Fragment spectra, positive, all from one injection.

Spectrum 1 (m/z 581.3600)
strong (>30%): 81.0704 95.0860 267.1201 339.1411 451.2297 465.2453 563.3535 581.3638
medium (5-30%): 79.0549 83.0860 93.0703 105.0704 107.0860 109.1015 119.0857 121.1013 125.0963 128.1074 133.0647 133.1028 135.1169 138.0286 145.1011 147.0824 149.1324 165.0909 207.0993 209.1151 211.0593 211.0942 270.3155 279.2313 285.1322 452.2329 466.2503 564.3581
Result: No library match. Formula: undetermined. Low-mass fragments fit 109.1015 C8H13+, 107.0860 C8H11+, 95.0860 C7H11+, 93.0703 C7H9+, 81.0704 C6H9+. Elutes at 5.4 min.

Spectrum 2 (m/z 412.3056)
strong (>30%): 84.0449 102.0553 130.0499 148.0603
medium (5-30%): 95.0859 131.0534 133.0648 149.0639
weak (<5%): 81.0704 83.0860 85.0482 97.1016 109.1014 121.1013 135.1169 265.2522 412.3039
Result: A weak lead: FA 18:1 amide of glutamic acid, C23H41NO5, [M+H]+. Elutes at 5.5 min.

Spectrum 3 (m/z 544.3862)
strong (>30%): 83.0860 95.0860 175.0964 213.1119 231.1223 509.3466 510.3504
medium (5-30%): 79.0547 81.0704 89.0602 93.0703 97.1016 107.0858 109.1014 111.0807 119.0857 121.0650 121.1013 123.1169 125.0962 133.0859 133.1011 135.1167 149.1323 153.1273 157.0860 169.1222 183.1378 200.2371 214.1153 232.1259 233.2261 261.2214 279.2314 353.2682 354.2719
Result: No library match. Formula candidates: C29H54NO8+ (score 0.28, explains 95%). Low-mass fragments fit 109.1014 C8H13+, 95.0860 C7H11+, 93.0703 C7H9+, 83.0860 C6H11+, 81.0704 C6H9+. Elutes at 5.4 min.

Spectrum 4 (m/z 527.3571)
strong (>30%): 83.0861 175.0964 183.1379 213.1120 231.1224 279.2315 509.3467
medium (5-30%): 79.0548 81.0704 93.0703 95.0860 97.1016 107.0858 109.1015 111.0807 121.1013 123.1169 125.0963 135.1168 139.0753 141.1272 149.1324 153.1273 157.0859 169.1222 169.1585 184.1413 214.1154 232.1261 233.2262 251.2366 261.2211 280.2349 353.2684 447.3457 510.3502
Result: Peaks explained: 509.3467 C29H49O7+, 231.1224 C11H19O5+, 213.1120 C11H17O4+, 183.1379 C11H19O2+, 175.0964 C8H15O4+, 83.0861 C6H11+. Tentative composition C29H51O8+. Elutes at 5.4 min.

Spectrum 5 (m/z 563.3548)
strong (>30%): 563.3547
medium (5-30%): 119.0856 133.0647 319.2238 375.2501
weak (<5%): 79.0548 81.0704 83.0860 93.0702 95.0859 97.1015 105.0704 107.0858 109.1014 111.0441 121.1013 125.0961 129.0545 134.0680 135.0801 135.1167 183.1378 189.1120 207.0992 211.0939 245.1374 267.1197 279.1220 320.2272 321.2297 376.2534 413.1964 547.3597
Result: Tentative composition C30H52NaO8+. Elutes at 5.4 min.

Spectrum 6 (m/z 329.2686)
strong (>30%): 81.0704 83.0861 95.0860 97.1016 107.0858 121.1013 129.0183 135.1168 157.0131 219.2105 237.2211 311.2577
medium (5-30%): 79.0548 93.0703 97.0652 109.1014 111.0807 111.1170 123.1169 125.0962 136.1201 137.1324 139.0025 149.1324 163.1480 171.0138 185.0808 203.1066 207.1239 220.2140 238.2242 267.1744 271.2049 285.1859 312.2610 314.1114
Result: Ion formula C19H37O4+; adduct and structure open. Elutes at 5.5 min.

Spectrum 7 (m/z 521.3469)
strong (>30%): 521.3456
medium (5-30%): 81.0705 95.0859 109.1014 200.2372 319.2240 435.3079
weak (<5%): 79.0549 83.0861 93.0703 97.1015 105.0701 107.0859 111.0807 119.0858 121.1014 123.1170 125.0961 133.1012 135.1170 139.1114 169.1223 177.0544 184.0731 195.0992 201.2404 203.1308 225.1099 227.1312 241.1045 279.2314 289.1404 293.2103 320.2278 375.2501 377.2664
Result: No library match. Formula: undetermined. Low-mass fragments fit 109.1014 C8H13+, 95.0859 C7H11+, 93.0703 C7H9+, 83.0861 C6H11+, 81.0705 C6H9+. Elutes at 5.4 min.

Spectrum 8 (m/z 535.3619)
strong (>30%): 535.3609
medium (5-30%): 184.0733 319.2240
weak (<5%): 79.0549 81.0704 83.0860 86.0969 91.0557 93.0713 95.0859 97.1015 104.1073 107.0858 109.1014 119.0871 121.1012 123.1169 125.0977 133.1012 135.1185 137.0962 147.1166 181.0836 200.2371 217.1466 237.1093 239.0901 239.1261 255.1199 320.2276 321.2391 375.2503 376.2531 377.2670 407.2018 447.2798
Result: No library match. Formula: undetermined. Low-mass fragments fit 109.1014 C8H13+, 107.0858 C8H11+, 104.1073 C5H14NO+, 95.0859 C7H11+, 81.0704 C6H9+. Commonly read as 104.1073 (choline), though other structures fit. Elutes at 5.5 min.

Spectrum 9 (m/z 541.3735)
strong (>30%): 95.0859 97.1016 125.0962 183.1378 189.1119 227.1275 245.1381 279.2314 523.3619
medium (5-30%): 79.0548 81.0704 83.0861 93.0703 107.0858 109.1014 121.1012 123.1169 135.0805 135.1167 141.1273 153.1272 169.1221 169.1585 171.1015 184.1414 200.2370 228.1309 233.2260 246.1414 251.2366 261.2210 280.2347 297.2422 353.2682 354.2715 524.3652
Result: Assigned ions: 245.1381 C12H21O5+, 227.1275 C12H19O4+, 183.1378 C11H19O2+. Tentative composition C30H53O8+. Elutes at 5.4 min.

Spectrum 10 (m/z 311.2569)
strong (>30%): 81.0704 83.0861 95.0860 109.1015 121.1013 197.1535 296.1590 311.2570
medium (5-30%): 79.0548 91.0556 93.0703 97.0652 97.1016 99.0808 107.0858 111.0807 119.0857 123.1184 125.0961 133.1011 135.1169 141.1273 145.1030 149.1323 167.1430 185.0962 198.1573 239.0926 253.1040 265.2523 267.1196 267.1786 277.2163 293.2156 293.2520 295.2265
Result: Assigned ions: 197.1535 C12H21O2+, 95.0860 C7H11+, 83.0861 C6H11+, 81.0704 C6H9+. Tentative composition C19H35O3+. Elutes at 5.5 min.

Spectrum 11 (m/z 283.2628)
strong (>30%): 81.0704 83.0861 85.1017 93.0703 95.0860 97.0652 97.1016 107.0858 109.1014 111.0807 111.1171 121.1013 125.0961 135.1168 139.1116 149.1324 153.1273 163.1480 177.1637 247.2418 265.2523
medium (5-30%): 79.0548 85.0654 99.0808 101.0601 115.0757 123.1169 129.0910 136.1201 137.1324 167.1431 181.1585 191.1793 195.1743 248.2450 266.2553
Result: Ion C18H35O2+, likely [M+H]+ of C18H34O2; structure open. Likely class: Fatty Acyls. Elutes at 5.4 min.

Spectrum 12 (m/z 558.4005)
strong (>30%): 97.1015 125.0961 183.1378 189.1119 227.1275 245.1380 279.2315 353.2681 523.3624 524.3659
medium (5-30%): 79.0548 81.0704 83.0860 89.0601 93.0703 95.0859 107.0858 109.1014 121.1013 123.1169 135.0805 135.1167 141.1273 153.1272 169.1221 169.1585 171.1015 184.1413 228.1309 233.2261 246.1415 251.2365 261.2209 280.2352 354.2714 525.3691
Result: Peaks explained: 523.3624 C30H51O7+, 245.1380 C12H21O5+, 227.1275 C12H19O4+. Tentative composition C30H56NO8+. Elutes at 5.4 min.

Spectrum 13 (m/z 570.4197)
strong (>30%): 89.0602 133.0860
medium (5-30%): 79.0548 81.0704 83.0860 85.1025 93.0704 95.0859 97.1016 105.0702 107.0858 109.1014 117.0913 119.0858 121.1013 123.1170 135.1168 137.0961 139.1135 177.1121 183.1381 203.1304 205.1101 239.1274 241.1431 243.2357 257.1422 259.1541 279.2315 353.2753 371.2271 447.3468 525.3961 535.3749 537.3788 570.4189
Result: Ion C28H60NO10+, likely [M+NH4]+ of C28H56O10; structure open. Likely class: Carboxylic acids and derivatives. A better scan would help confirm this. Elutes at 5.5 min.

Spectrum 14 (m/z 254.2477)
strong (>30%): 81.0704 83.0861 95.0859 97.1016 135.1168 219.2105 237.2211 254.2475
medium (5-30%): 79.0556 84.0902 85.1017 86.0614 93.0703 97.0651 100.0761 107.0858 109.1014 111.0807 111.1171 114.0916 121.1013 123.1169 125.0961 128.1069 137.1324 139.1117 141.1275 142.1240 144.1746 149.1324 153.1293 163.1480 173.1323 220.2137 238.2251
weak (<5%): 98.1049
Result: Assigned ions: 97.1016 C7H13+, 83.0861 C6H11+. Ion C16H32NO+, likely [M+H]+ of C16H31NO; structure open. Likely class: Fatty Acyls. Elutes at 5.5 min.

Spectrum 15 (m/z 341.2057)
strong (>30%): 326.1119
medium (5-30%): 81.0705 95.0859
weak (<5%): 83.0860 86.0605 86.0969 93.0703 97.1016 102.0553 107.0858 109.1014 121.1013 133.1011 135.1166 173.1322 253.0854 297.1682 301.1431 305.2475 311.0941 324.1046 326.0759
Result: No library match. Formula: undetermined. Low-mass fragments fit 95.0859 C7H11+, 81.0705 C6H9+. Elutes at 5.4 min.

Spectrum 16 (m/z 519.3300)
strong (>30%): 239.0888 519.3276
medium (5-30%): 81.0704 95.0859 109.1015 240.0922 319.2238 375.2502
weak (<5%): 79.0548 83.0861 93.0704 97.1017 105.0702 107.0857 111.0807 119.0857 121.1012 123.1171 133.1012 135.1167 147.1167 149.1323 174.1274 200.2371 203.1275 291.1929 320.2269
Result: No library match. Formula: undetermined. Low-mass fragments fit 109.1015 C8H13+, 95.0859 C7H11+, 81.0704 C6H9+. Elutes at 5.5 min.

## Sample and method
Study organism: Homo sapiens
Mass spectrometer: Q Exactive
Preparation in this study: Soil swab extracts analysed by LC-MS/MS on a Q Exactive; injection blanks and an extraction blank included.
Sample metadata: time: 14 days since placement; material: soil beneath corpse left hip; health: post rupture; setting: pine forest; treatment: corpse decomposition
Title: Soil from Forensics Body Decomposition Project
